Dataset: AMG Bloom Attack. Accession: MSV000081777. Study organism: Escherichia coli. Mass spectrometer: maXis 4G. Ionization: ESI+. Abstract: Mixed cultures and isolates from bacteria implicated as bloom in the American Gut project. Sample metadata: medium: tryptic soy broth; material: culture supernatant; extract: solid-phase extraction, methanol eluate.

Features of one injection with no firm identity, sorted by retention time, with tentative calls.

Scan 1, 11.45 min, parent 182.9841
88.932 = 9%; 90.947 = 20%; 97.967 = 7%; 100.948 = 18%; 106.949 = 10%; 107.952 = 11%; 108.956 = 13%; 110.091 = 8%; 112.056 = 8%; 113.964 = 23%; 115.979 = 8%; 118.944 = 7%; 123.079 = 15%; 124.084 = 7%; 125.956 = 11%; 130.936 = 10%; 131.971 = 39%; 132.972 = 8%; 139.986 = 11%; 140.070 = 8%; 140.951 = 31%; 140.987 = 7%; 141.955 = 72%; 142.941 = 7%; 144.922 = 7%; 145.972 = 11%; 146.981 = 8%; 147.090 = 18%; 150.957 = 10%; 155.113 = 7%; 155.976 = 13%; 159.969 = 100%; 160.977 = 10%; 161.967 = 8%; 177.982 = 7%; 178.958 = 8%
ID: Reads as inorganic or metal-containing ion. A better scan would help confirm this.

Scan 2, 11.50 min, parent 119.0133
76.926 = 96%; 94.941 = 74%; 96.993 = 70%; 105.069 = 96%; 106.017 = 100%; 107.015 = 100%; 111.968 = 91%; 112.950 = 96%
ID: Reads as inorganic or metal-containing ion. A better scan would help confirm this.

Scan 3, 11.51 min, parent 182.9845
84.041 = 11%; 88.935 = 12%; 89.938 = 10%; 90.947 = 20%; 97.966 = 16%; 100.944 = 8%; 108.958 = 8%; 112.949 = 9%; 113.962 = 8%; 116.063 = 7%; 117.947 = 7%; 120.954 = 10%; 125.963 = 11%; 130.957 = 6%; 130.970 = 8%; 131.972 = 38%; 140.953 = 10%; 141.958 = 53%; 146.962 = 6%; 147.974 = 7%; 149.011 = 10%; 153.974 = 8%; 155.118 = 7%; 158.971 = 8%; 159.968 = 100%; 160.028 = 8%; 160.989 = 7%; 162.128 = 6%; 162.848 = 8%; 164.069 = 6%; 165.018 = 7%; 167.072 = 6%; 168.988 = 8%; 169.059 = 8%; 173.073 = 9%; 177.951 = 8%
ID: Reads as inorganic or metal-containing ion. A better scan would help confirm this.

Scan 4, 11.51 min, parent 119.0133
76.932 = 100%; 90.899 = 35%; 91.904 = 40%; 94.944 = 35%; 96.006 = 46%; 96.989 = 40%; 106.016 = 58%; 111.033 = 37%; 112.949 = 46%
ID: Reads as inorganic or metal-containing ion. A better scan would help confirm this.

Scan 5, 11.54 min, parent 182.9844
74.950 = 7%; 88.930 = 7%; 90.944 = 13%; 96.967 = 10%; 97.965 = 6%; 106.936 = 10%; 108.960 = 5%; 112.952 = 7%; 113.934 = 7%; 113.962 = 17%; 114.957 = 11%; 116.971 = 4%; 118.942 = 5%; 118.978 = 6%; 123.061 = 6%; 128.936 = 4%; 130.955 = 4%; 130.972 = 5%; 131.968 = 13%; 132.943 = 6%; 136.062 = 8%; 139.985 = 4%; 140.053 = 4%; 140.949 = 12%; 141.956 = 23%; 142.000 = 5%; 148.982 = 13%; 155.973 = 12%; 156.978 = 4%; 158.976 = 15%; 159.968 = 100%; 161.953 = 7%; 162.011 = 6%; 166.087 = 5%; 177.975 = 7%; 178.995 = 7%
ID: Reads as inorganic or metal-containing ion. A better scan would help confirm this.

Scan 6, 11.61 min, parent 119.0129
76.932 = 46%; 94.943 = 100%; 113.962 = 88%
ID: Reads as inorganic or metal-containing ion.

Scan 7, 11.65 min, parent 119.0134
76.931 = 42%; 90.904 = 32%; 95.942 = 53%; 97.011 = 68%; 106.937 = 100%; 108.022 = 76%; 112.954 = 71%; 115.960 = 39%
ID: Reads as inorganic or metal-containing ion. A better scan would help confirm this.

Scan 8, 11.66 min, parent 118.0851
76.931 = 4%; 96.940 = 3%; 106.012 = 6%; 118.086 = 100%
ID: Ion formula probably C5H12NO2+. A better scan would help confirm this.
